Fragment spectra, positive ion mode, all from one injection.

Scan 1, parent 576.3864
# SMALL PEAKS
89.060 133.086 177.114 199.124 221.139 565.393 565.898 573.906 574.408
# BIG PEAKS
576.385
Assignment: Low-mass fragments fit 89.060 C4H9O2+. Retention 8.0 min.

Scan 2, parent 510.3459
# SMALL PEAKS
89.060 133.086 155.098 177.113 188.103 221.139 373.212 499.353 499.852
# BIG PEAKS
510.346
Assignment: Tentative composition C25H54NO5P2+. A better scan would help confirm this. Retention 8.1 min.

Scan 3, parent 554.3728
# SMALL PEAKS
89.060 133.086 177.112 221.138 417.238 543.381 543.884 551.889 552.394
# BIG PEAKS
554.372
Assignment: Low-mass fragments fit 89.060 C4H9O2+. Retention 8.1 min.

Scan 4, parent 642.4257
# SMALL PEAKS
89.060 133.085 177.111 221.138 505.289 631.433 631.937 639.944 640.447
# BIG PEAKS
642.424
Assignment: Low-mass fragments fit 89.060 C4H9O2+. Retention 8.0 min.

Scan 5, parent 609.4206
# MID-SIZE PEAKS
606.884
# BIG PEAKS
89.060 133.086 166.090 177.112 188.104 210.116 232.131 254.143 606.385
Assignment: Low-mass fragments fit 89.060 C4H9O2+. Retention 8.0 min.

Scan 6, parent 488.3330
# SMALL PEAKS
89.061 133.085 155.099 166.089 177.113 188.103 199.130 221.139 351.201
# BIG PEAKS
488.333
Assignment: No annotation. Retention 8.1 min.

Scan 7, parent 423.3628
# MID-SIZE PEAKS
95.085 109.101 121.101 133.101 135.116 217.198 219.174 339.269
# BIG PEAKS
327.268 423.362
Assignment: Fragments: 339.269 C24H35O+, 327.268 C23H35O+, 219.174 C15H23O+, 121.101 C9H13+. Ion C30H47O+, likely [M+H]+ of C30H46O; structure open. (p = 0.83). Retention 8.2 min.

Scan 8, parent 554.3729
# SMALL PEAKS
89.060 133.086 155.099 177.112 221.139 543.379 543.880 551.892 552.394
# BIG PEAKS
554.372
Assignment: Low-mass fragments fit 89.060 C4H9O2+. Retention 8.0 min.

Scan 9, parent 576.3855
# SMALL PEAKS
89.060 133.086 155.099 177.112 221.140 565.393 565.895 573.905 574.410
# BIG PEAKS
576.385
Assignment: Low-mass fragments fit 89.060 C4H9O2+. Retention 8.0 min.

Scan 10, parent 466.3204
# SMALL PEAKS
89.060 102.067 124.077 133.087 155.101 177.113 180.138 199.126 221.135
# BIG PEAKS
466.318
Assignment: Low-mass fragments fit 89.060 C4H9O2+. Retention 8.1 min.

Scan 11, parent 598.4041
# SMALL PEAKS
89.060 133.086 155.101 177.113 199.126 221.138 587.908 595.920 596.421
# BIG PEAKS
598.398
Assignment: Low-mass fragments fit 89.060 C4H9O2+. Retention 8.0 min.

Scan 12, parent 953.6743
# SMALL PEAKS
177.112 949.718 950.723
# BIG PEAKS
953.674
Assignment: Tentative composition C48H98NaO16+. This ion alone may not settle the call. Retention 8.1 min.

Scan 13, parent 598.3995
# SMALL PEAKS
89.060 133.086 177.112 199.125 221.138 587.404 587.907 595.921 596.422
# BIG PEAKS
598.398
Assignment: Low-mass fragments fit 89.060 C4H9O2+. Retention 8.0 min.

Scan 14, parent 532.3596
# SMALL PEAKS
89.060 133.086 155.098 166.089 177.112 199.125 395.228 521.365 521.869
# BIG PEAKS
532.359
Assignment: Low-mass fragments fit 89.060 C4H9O2+. Retention 8.1 min.

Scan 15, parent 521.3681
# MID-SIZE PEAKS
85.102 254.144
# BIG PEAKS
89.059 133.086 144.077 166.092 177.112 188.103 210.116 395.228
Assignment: Low-mass fragments fit 144.077 C5H10N3O2+, 89.059 C4H9O2+, 85.102 C6H13+. Retention 8.1 min.

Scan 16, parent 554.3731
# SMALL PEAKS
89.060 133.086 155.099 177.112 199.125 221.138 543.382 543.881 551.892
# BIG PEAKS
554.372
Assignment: Low-mass fragments fit 89.060 C4H9O2+. Retention 8.0 min.

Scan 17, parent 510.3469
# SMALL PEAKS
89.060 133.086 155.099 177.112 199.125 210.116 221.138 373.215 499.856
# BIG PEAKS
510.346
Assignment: Tentative composition C25H54NO5P2+. A better scan would help confirm this. Retention 8.1 min.

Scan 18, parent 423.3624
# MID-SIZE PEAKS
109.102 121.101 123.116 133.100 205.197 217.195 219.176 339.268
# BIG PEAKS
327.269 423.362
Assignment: Peaks explained: 327.269 C23H35O+, 121.101 C9H13+. Ion C30H47O+, likely [M+H]+ of C30H46O; structure open. (p = 0.84). Retention 8.2 min.

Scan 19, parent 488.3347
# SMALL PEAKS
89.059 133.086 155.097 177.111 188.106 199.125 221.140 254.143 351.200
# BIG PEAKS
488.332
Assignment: Low-mass fragments fit 89.059 C4H9O2+. Retention 8.1 min.

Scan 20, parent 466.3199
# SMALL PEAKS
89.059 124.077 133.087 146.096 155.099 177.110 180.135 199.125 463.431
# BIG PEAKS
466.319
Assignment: Low-mass fragments fit 146.096 C10H12N+. Retention 8.1 min.

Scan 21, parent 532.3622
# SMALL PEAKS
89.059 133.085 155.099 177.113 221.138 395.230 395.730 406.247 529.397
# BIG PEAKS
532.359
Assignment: Low-mass fragments fit 89.059 C4H9O2+. Retention 8.0 min.

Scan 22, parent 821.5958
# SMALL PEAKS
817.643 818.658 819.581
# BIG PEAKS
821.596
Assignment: Tentative composition C42H86NaO13+. This ion alone may not settle the call. Retention 8.1 min.

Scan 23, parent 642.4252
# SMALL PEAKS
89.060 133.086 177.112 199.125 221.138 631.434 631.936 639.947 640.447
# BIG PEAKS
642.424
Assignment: Low-mass fragments fit 89.060 C4H9O2+. Retention 8.0 min.

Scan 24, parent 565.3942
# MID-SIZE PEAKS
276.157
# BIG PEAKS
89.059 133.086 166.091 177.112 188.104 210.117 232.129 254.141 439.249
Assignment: Low-mass fragments fit 89.059 C4H9O2+. Retention 8.0 min.

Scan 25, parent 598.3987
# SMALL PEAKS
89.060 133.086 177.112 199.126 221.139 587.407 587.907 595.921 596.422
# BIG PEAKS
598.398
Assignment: Low-mass fragments fit 89.060 C4H9O2+. Retention 8.0 min.

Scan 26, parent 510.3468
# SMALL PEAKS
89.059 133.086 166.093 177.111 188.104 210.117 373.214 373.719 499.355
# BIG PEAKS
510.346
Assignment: Tentative composition C25H54NO5P2+. A better scan would help confirm this. Retention 8.1 min.

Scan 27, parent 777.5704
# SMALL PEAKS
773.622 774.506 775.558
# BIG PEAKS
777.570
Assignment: Tentative composition C40H82NaO12+. This ion alone may not settle the call. Retention 8.2 min.

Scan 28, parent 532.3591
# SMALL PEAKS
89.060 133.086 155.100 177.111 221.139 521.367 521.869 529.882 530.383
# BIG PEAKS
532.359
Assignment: Low-mass fragments fit 89.060 C4H9O2+. Retention 8.1 min.

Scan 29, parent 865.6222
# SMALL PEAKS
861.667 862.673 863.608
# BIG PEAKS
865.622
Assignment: Tentative composition C44H90NaO14+. This ion alone may not settle the call. Retention 8.1 min.

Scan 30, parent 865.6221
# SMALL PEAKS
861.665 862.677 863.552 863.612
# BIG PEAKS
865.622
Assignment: Tentative composition C44H90NaO14+. This ion alone may not settle the call. Retention 8.2 min.

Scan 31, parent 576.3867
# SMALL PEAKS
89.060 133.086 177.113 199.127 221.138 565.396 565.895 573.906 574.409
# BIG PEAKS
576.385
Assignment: Low-mass fragments fit 89.060 C4H9O2+. Retention 8.0 min.

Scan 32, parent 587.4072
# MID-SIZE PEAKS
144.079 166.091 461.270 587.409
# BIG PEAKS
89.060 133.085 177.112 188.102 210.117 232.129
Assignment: Low-mass fragments fit 89.060 C4H9O2+. Retention 8.0 min.

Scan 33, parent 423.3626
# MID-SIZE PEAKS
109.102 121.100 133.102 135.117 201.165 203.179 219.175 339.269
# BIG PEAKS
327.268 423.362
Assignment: Main product ions: 339.269 C24H35O+, 327.268 C23H35O+. Ion C30H47O+, likely [M+H]+ of C30H46O; structure open. (p = 0.83). Retention 8.2 min.

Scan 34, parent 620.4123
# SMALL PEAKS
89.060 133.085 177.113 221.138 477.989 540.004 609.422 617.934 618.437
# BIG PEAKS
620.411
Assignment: Low-mass fragments fit 89.060 C4H9O2+. Retention 8.0 min.
